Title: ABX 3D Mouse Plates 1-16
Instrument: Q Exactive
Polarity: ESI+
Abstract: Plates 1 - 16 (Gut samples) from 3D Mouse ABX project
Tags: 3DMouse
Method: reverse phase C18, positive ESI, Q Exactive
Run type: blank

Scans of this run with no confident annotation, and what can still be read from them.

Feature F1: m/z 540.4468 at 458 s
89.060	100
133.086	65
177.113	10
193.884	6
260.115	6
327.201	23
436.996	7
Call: [M+NH4]+ of C28H58O8; a weak lead is CCCCCCCCCCCCCCOCCOCCOCCOCCOCCOCCOCCO or something close to it. Estimated probability 0.60.
Chance of each structure for C28H58O8 [M+NH4]+: CCCCCCCCCCCCCCOCCOCCOCCOCCOCCOCCOCCO (0.60) | none of these (0.40)

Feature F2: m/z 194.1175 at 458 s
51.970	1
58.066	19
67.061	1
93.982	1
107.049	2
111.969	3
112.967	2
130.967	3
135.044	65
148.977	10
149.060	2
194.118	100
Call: Main product ions: 135.044 C8H7O2+, 58.066 C3H8N+. Tentatively (4-carboxyphenyl)methyl-trimethylazanium, C[N+](C)(C)Cc1ccc(C(=O)O)cc1 (C11H16NO2, [M]+). Estimated probability 0.57.
Chance of each structure for C11H16NO2 [M]+: (4-carboxyphenyl)methyl-trimethylazanium, C[N+](C)(C)Cc1ccc(C(=O)O)cc1 (0.57) | (3-carboxyphenyl)methyl-trimethylazanium, C[N+](C)(C)Cc1cccc(C(=O)O)c1 (0.06) | none of these (0.37)

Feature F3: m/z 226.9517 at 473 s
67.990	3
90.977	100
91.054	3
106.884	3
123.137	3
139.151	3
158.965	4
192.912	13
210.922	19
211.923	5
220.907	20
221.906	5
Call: Likely inorganic or metal-containing ion. Estimated probability 0.65.

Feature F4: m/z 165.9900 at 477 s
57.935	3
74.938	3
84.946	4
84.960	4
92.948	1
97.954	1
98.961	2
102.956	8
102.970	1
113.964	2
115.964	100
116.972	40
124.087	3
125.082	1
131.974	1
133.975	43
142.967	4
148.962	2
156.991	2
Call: Likely inorganic or metal-containing ion. Estimated probability 0.80.

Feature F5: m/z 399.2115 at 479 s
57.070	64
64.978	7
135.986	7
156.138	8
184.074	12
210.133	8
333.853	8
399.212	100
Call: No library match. No formula scored well.

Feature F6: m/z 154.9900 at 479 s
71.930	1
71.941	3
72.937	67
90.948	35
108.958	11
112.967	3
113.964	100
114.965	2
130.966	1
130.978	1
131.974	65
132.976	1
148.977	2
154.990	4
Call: Likely inorganic or metal-containing ion. Estimated probability 0.80.

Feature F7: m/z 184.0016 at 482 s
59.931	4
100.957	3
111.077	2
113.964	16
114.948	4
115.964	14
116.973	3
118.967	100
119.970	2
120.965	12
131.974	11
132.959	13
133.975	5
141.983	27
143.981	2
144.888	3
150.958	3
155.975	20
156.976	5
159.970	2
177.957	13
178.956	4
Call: Likely inorganic or metal-containing ion. Estimated probability 0.80.

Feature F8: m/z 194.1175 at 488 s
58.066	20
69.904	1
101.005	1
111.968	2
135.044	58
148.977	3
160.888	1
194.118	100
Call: Fragment formulas: 135.044 C8H7O2+, 58.066 C3H8N+. Tentatively (4-carboxyphenyl)methyl-trimethylazanium, C[N+](C)(C)Cc1ccc(C(=O)O)cc1 (C11H16NO2, [M]+). Estimated probability 0.58.
Chance of each structure for C11H16NO2 [M]+: (4-carboxyphenyl)methyl-trimethylazanium, C[N+](C)(C)Cc1ccc(C(=O)O)cc1 (0.58) | (3-carboxyphenyl)methyl-trimethylazanium, C[N+](C)(C)Cc1cccc(C(=O)O)c1 (0.06) | none of these (0.36)

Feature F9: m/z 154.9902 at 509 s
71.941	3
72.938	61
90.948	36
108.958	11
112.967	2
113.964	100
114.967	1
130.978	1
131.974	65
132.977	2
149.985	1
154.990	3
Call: Likely inorganic or metal-containing ion. Estimated probability 0.80.

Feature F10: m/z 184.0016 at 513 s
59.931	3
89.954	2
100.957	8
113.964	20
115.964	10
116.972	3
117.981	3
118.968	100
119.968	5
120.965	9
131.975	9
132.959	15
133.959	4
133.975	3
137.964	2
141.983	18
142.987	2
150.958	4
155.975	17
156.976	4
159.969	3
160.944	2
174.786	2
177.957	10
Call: Likely inorganic or metal-containing ion. Estimated probability 0.80.

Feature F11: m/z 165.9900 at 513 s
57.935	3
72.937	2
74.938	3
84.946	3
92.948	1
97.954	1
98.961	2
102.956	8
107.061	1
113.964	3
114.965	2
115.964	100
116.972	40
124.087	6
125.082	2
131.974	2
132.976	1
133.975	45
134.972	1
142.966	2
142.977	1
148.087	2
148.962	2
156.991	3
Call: Likely inorganic or metal-containing ion. Estimated probability 0.80.

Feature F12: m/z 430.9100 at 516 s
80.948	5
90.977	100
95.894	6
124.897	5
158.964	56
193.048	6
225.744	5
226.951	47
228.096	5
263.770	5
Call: Likely inorganic or metal-containing ion. Estimated probability 0.80.

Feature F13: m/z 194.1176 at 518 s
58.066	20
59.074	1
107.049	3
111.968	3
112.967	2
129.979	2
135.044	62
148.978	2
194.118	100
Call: Peaks explained: 135.044 C8H7O2+, 58.066 C3H8N+. Tentatively (4-carboxyphenyl)methyl-trimethylazanium, C[N+](C)(C)Cc1ccc(C(=O)O)cc1 (C11H16NO2, [M]+). Estimated probability 0.58.
Chance of each structure for C11H16NO2 [M]+: (4-carboxyphenyl)methyl-trimethylazanium, C[N+](C)(C)Cc1ccc(C(=O)O)cc1 (0.58) | (3-carboxyphenyl)methyl-trimethylazanium, C[N+](C)(C)Cc1cccc(C(=O)O)c1 (0.06) | none of these (0.36)

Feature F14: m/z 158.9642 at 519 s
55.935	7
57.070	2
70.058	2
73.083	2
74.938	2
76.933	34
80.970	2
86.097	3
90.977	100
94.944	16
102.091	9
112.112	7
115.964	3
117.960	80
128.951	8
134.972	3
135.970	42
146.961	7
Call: Likely inorganic or metal-containing ion. Estimated probability 0.80.

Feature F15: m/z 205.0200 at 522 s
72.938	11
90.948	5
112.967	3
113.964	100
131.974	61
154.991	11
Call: Likely inorganic or metal-containing ion. Estimated probability 0.80.

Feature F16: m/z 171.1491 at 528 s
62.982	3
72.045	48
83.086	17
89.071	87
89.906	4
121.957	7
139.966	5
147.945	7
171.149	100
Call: Assigned ions: 89.071 C3H9N2O+, 83.086 C6H11+, 72.045 C3H6NO+. C9H19N2O+; most likely C9H18N2O as [M+H]+. No structure assigned. Estimated probability 0.89.
Chance of each structure for C9H18N2O [M+H]+: 3-Cyclohexyl-1,1-dimethylurea, CN(C)C(=O)NC1CCCCC1 (0.27) | none of these (0.73)

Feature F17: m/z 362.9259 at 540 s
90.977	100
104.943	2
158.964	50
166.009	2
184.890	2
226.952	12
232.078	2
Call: Reads as salt cluster ion (C5H5O10Na6+). Estimated probability 0.94.

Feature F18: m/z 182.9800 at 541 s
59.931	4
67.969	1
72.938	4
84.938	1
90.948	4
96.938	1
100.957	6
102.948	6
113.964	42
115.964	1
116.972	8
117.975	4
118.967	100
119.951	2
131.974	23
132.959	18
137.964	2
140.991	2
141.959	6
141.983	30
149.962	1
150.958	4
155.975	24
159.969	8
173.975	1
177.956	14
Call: Likely inorganic or metal-containing ion. Estimated probability 0.80.

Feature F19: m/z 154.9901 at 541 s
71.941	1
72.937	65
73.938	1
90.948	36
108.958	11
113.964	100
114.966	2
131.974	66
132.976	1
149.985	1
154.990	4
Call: Likely inorganic or metal-containing ion. Estimated probability 0.80.
